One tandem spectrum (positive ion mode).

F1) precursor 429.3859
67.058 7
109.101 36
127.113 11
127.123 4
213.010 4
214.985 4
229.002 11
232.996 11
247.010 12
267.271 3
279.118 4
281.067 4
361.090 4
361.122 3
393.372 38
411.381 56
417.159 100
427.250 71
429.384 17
Fragments with one fitting formula: 127.113 C8H15O+, 109.101 C8H13+. RT = 279 s

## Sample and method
Sample origin: Mus musculus
This injection: treatment: maternal control diet, no BPA; material: plasma; time: 10 months
Data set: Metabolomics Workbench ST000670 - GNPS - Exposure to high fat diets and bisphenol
